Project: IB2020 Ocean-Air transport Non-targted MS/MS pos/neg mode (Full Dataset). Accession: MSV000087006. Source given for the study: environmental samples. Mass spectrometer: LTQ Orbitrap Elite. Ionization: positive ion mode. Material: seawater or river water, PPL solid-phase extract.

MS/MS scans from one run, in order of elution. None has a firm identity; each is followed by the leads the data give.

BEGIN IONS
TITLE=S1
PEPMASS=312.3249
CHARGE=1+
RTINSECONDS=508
268.2618 72 C17H34NO+ loss of C3H8
293.0015 29
312.3240 100 C20H42NO+ (precursor)
END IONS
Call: Composition C20H42NO+; not identified further. This scan alone may not settle the call. Confidence 0.98.

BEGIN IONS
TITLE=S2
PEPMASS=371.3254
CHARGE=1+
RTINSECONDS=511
268.2621 100 C17H34NO+
END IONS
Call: Composition C21H43N2O3+; not identified further. This scan alone may not settle the call. Confidence 0.96.

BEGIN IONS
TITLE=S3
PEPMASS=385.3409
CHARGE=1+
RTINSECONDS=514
58.0609 4
66.0639 4
145.8202 5
157.0715 5
182.8411 7
250.9567 4
250.9876 4
265.1576 5
268.2616 100 C17H34NO+
268.2848 4
345.8458 5
353.1714 6
356.0135 5
358.9069 4
376.3027 6
385.3462 13
END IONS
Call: Best ion formula, uncertain: C22H45N2O3+. This ion alone may not settle the call. Confidence 0.70.

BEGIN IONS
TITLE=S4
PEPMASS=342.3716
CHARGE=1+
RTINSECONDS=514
58.0652 1 C3H8N+
84.0800 1 C5H10N+
123.1160 2 C9H15+
140.1425 2 C9H18N+
153.1263 1
185.1527 1
342.3703 100 C22H48NO+ (precursor)
END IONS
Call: C22H48NO+; most likely C22H48NO as [M]+. No structure assigned. This scan alone may not settle the call. Confidence 0.78.
Chance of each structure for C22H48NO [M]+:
  CCCCCCCCCC[N+](C)(C)CCCCCCCCCCO (in silico) 0.12
  not listed 0.88

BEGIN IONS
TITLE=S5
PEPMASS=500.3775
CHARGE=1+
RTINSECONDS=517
57.0701 4
69.0700 2
71.0849 20 C5H11+
73.0647 2
87.0439 3
89.0590 95 C4H9O2+
107.0702 3
113.1315 5 C8H17+
117.0901 5 C6H13O2+
130.0863 2
131.0703 2
133.0851 100 C6H13O3+
177.1113 25 C8H17O4+
201.1847 3
221.1380 3
239.1487 2
245.2108 3
270.2996 2
283.1750 2
327.2009 4
354.3340 7 C22H44NO2+
359.2577 2
371.2244 7 C16H35O9+
372.3448 17 C22H46NO3+
END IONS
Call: [M+NH4]+ of C24H50O9; best candidate, uncertain: CCCCCCCCOCCOCCOCCOCCOCCOCCOCCOCCO. Class: Organooxygen compounds. Confidence 0.64.
Chance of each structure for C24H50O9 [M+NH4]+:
  CCCCCCCCOCCOCCOCCOCCOCCOCCOCCOCCO 0.64
  not listed 0.36

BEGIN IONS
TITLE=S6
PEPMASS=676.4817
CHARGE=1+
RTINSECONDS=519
57.0699 5 C4H9+
71.0849 22 C5H11+
73.0647 5 C4H9O+
87.0434 14 C4H7O2+
89.0589 100 C4H9O2+
104.1068 4
113.1326 4 C8H17+
117.0900 10 C6H13O2+
131.0697 5 C6H11O3+
133.0849 86 C6H13O3+
177.1110 22 C8H17O4+
184.0728 7
END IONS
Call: [M+NH4]+ of C32H66O13; best candidate, uncertain: CCCCCCCCOCCOCCOCCOCCOCCOCCOCCOCCOCCOCCOCCOCCO. Class: Organooxygen compounds. Confidence 0.64.
Chance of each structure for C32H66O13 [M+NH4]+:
  CCCCCCCCOCCOCCOCCOCCOCCOCCOCCOCCOCCOCCOCCOCCO 0.64
  not listed 0.36

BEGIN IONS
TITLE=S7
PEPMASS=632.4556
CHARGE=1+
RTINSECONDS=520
52.0195 4
57.0699 7 C4H9+
71.0849 23 C5H11+
87.0239 4
87.0436 12 C4H7O2+
89.0590 100 C4H9O2+
104.1067 9
117.0904 8 C6H13O2+
125.8415 4
133.0849 85 C6H13O3+
146.0566 4
146.8432 4
156.1018 4
159.0156 4
177.1110 20 C8H17O4+
184.0734 12
202.0559 5
205.0832 5
251.7877 4
285.1144 4
381.7991 4
468.3246 9
510.3461 4
521.6147 5
END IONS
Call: Tentatively CCCCCCCCOCCOCCOCCOCCOCCOCCOCCOCCOCCOCCOCCO or a related isomer (C30H62O12, [M+NH4]+). Class: Organooxygen compounds. Confidence 0.52.
Chance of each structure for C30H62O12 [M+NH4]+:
  CCCCCCCCOCCOCCOCCOCCOCCOCCOCCOCCOCCOCCOCCO 0.43
  not listed 0.57

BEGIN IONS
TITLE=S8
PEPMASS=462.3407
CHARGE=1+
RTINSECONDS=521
86.0957 1
104.1062 45 C5H14NO+
105.1094 3
132.1012 13 C6H14NO2+
462.3401 100 C24H48NO7+ (precursor)
END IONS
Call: Tentatively LDGCC 14:0, CCCCCCCCCCCCCC(=O)OCC(O)COC(OCC[N+](C)(C)C)C(=O)[O-] or a related isomer (C24H47NO7, [M+H]+). Confidence 0.63.
Chance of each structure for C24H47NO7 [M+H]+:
  LDGCC 14:0, CCCCCCCCCCCCCC(=O)OCC(O)COC(OCC[N+](C)(C)C)C(=O)[O-] 0.63
  not listed 0.37

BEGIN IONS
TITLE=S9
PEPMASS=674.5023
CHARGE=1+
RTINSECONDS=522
59.0485 80 C3H7O+
59.9839 4
73.0643 7 C4H9O+
89.0588 5 C4H9O2+ (*COC(C)CO)
101.0953 5 C6H13O+
104.1063 7
115.0745 16 C6H11O2+
117.0537 4
117.0901 100 C6H13O2+
129.0902 5 C7H13O2+
131.0691 7 C6H11O3+
149.9911 4
175.1316 32 C9H19O3+
210.1470 5 C12H20NO2+
236.8991 4
240.7619 4
313.0860 5
331.3191 4
332.9369 4
431.3505 4
461.9782 6
500.0891 4
508.3154 7
546.3917 4
546.6544 5
617.4373 4
END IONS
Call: Likely PPG (11), CC(O)COC(C)COC(C)COC(C)COC(C)COC(C)COC(C)COC(C)COC(C)COC(C)COC(C)CO (C33H68O12, [M+NH4]+). Confidence 0.89.
Chance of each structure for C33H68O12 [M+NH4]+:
  PPG (11), CC(O)COC(C)COC(C)COC(C)COC(C)COC(C)COC(C)COC(C)COC(C)COC(C)COC(C)CO 0.89
  not listed 0.11

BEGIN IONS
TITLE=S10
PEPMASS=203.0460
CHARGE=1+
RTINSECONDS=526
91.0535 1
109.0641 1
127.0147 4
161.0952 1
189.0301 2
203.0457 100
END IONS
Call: Formula candidates: C8H12O4P+ (87% of fragment height). If right, neutral C8H11O4P, [M+H]+. If C8H12O4P+: peaks explained: 189.0301 C7H10O4P+, 127.0147 C2H8O4P+, 109.0641 C7H9O+, 91.0535 C7H7+. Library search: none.

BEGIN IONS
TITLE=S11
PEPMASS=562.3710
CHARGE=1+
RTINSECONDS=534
86.0956 3
104.1061 100 C5H14NO+
132.1010 35 C6H14NO2+
178.1061 10 C7H16NO4+
562.3694 88 C32H52NO7+ (precursor)
END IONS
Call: Tentatively LDGCC 22:6, CCC=CCC=CCC=CCC=CCC=CCC=CCCC(=O)OCC(O)COC(OCC[N+](C)(C)C)C(=O)[O-] or a related isomer (C32H51NO7, [M+H]+). Confidence 0.66.
Chance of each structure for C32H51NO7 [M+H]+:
  LDGCC 22:6, CCC=CCC=CCC=CCC=CCC=CCC=CCCC(=O)OCC(O)COC(OCC[N+](C)(C)C)C(=O)[O-] 0.66
  CCC=CCC=CCC=CCC=CCC=CCC=CCCC(=O)OC(CO)COC(OCC[N+](C)(C)C)C(=O)[O-] (in silico) 0.03
  not listed 0.31

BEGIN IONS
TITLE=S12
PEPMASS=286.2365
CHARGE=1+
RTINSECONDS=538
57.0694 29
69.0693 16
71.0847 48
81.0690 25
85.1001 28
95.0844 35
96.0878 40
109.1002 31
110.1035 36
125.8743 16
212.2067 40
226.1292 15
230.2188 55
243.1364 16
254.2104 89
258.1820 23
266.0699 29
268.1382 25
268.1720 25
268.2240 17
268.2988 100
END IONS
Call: Composition C16H32NO3+; not identified further. This scan alone may not settle the call.

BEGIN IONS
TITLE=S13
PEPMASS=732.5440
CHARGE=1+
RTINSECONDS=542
56.0252 5
59.0487 85 C3H7O+
73.0646 11 C4H9O+
74.9619 6
85.9948 5
95.9666 6
99.0801 6 C6H11O+
101.0955 5 C6H13O+
115.0750 12 C6H11O2+
116.8352 6
117.0902 100 C6H13O2+
120.0066 5
133.8974 5
145.0859 20 C7H13O3+
175.1317 27 C9H19O3+
191.9761 5 C4H2NO8+
298.3377 9
360.9709 5
393.8118 6
402.9547 5
450.0467 6
469.1444 5
472.8885 5
490.7275 5
579.3598 6
709.1530 6
END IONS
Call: Likely PPG (12), CC(O)COC(C)COC(C)COC(C)COC(C)COC(C)COC(C)COC(C)COC(C)COC(C)COC(C)COC(C)CO (C36H74O13, [M+NH4]+). Confidence 0.89.
Chance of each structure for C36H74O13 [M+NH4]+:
  PPG (12), CC(O)COC(C)COC(C)COC(C)COC(C)COC(C)COC(C)COC(C)COC(C)COC(C)COC(C)COC(C)CO 0.89
  not listed 0.11

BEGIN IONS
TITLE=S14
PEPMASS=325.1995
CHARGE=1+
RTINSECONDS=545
181.0485 2
209.1160 46 C12H17O3+
237.1108 100 C13H17O4+ loss of C5H12O
238.1141 3
251.1255 3
269.1369 16 C14H21O5+ loss of C4H8
293.1734 4
END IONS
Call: C18H29O5+; most likely C18H28O5 as [M+H]+. No structure assigned. Confidence 0.82.

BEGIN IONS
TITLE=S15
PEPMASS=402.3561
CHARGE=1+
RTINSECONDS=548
283.2619 100 C18H35O2+
284.2652 53
402.3559 16 C23H48NO4+ (precursor)
END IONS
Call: Best ion formula, uncertain: C23H48NO4+. Confidence 0.59.
Chance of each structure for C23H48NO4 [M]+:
  2-hexadecanoyloxyethyl-bis(2-hydroxyethyl)-methylazanium, CCCCCCCCCCCCCCCC(=O)OCC[N+](C)(CCO)CCO 0.32
  not listed 0.68

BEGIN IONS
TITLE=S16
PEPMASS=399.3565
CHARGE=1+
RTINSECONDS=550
296.2929 100 C19H38NO+
383.9955 4
END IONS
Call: Tentatively pendecamaine, CCCCCCCCCCCCCCCC(=O)NCCC[N+](C)(C)CC(=O)[O-] or a related isomer (C23H46N2O3, [M+H]+). Confidence 0.51.
Chance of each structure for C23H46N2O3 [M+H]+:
  pendecamaine, CCCCCCCCCCCCCCCC(=O)NCCC[N+](C)(C)CC(=O)[O-] 0.51
  not listed 0.49
